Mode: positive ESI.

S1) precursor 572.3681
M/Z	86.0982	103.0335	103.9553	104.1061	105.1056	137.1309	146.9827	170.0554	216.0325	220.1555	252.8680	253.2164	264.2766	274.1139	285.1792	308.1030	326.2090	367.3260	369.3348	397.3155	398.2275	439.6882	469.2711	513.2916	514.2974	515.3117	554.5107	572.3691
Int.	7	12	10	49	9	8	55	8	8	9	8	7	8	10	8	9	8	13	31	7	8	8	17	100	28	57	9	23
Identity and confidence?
Mass differences fit C3H9N to 513.2916. A weak lead: LPC 20:1, C28H56NO7P, [M+Na]+. Observed at 271 s.

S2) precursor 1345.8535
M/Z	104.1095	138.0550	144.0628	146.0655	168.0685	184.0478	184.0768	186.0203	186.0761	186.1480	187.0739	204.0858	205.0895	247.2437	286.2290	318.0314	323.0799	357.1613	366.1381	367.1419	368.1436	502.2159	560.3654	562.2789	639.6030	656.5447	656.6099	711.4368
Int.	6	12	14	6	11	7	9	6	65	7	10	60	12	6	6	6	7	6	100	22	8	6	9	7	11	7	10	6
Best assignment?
By mass alone: 138.0550 C7H8NO2+. Observed at 284 s.

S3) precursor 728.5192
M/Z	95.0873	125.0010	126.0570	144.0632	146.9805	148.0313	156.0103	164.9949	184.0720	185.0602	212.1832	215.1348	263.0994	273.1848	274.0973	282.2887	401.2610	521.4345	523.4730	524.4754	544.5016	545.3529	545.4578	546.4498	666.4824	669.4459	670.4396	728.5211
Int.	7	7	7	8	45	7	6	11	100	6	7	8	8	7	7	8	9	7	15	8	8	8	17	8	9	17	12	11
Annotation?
Mass differences fit C3H9N to 669.4459. C40H75NO8P+; most likely C40H74NO8P as [M+H]+. No structure assigned. Class: Glycerophospholipids. Observed at 294 s.

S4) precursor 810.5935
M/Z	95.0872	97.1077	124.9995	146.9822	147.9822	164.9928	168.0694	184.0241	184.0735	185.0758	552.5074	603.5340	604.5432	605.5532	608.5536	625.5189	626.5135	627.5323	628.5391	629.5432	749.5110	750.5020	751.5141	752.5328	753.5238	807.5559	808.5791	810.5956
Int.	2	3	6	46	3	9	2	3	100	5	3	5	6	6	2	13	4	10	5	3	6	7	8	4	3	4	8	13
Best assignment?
Probably PC 38:4, C46H84NO8P, as [M+H]+. This scan alone may not settle the call. Observed at 304 s.

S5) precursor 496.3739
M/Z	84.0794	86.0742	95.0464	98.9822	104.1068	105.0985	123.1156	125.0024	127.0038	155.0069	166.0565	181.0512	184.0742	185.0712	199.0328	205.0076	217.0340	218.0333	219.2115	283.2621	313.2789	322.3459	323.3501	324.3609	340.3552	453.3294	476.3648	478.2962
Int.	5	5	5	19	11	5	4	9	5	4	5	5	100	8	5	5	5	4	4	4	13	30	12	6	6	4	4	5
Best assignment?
Ion formula probably C25H55NO6P+. Observed at 305 s.

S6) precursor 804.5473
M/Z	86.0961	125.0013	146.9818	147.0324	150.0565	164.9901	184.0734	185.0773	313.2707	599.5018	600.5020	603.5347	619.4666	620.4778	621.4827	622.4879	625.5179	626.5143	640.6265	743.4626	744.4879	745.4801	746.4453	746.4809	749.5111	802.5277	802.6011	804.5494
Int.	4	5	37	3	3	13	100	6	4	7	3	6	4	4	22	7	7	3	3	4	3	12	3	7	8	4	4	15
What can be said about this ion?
Probably PC 38:7, C46H78NO8P, as [M+H]+. Observed at 320 s.

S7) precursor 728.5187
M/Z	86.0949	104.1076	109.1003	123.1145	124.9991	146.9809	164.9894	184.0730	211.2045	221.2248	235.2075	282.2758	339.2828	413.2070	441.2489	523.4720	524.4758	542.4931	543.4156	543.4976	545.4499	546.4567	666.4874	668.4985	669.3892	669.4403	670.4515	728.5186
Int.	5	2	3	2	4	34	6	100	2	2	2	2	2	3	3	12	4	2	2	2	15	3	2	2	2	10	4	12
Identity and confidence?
Ion formula probably C38H76NNaO8P+. Class: Glycerophospholipids. Observed at 326 s.

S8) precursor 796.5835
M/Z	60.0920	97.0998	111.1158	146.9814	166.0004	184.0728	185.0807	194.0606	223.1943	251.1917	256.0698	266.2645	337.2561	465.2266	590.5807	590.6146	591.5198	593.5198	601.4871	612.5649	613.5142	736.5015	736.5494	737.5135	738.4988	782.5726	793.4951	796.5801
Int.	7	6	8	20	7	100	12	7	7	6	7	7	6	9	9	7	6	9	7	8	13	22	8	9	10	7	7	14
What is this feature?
Ion formula probably C45H83NO8P+. Observed at 339 s.

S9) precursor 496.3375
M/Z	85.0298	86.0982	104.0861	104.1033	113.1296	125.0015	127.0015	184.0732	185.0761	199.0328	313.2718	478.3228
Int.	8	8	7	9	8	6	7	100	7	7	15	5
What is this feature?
Ion formula C24H51NO7P+; adduct and structure open. Class: Glycerophospholipids. This scan alone may not settle the call. Observed at 346 s.

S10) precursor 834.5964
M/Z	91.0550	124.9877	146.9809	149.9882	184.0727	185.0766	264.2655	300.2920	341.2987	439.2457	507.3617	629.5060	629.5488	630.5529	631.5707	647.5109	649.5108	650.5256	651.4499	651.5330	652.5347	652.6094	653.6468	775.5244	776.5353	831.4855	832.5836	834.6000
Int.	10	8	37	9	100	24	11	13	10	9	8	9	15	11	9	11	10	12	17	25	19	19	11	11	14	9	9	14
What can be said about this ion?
Mass differences fit C3H9N to 775.5244. A weak lead: PC 40:6, C48H84NO8P, [M+H]+. Observed at 363 s.

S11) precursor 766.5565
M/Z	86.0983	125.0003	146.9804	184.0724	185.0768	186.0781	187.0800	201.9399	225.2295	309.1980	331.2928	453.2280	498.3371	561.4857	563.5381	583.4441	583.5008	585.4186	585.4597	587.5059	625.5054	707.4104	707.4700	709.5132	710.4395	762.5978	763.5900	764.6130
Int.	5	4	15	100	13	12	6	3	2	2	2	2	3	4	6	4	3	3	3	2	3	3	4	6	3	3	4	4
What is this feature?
A weak lead: PC 32:0;O2, C40H80NO10P, [M+H]+. Observed at 363 s.

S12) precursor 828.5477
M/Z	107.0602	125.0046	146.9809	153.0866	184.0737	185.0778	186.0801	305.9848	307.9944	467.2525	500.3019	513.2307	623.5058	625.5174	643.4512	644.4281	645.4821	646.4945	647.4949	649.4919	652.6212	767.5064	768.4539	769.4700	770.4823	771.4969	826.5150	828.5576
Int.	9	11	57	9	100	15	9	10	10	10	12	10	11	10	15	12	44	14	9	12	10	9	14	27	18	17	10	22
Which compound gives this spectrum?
Mass differences fit C3H9N to 769.4700. C48H79NO8P+; most likely C48H78NO8P as [M+H]+. No structure assigned. Class: Glycerophospholipids. This scan alone may not settle the call. Observed at 374 s.

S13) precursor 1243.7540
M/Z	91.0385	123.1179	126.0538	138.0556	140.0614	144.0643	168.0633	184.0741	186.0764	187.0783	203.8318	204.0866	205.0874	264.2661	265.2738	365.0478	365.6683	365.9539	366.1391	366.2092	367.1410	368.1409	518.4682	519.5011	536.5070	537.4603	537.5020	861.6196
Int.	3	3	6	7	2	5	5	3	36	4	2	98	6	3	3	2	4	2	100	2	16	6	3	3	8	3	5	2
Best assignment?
[M+H]+ of C60H110N2O24; a weak lead is iGb4Cer t18:0/16:1, CCCCCCC=CCCCCCCCC(=O)NC(COC1OC(CO)C(OC2OC(CO)C(O)C(OC3OC(CO)C(O)C(OC4OC(CO)C(O)C(O)C4NC(C)=O)C3O)C2O)C(O)C1O)C(O)C(O)CCCCCCCCCCCCCC or something close to it. Class: Sphingolipids. This scan alone may not settle the call. Observed at 377 s.

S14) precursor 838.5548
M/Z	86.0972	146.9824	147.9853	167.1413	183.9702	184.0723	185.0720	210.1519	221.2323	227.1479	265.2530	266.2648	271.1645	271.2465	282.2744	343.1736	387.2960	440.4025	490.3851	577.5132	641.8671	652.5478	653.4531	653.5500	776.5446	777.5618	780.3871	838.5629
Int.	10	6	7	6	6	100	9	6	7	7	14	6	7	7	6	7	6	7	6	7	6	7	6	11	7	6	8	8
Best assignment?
Ion formula probably C46H81NO10P+. Class: Glycerophospholipids. Observed at 386 s.

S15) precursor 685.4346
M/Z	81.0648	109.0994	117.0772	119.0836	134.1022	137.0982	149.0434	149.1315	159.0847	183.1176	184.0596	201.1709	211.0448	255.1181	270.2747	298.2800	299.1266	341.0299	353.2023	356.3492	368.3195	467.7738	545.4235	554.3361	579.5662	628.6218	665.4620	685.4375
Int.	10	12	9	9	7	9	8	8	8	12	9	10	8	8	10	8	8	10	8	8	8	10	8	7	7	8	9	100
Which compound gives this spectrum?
Ion formula probably C42H63NaO4P+. This ion alone may not settle the call. Observed at 395 s.

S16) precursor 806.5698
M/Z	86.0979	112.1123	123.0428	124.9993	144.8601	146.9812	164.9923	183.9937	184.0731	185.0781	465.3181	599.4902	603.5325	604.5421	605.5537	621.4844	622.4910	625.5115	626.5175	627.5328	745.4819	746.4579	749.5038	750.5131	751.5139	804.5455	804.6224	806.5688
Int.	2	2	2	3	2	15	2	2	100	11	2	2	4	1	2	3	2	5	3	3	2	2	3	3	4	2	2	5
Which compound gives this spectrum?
C46H81NO8P+; most likely C46H80NO8P as [M+H]+. No structure assigned. Class: Glycerophospholipids. Observed at 400 s.

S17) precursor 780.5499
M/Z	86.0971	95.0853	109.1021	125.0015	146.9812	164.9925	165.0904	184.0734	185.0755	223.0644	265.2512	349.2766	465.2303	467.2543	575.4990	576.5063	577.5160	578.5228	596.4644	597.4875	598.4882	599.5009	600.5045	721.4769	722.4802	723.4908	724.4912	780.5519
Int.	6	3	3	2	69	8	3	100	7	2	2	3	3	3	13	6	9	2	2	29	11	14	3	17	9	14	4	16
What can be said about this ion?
Mass differences fit C3H9N to 721.4769. Ion formula probably C42H80NNaO8P+. Class: Glycerophospholipids. Observed at 401 s.

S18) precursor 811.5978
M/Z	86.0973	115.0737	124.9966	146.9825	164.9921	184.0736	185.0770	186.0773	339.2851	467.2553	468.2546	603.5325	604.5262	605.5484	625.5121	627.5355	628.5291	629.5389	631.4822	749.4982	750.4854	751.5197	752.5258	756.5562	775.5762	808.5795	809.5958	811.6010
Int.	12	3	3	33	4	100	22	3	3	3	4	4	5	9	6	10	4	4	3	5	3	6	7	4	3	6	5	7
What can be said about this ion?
A weak lead: PC 38:4, C46H84NO8P, [M+H]+. The selected precursor is its M+1 isotope peak. Observed at 411 s.

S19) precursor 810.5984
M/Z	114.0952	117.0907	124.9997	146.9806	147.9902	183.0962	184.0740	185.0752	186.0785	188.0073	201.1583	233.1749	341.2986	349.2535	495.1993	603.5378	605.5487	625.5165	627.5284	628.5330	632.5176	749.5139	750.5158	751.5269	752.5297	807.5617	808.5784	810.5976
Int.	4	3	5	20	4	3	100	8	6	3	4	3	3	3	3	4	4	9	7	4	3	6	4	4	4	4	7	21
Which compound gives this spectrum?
Probably PC 38:4, C46H84NO8P, as [M+H]+. Observed at 414 s.

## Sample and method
Organism or sample type: Mus musculus
Acquired on: impact
This injection: material: feces; genotype: ApoE knockout
Title: ApoE-Knockout Mice Hypoxia Antibiotics
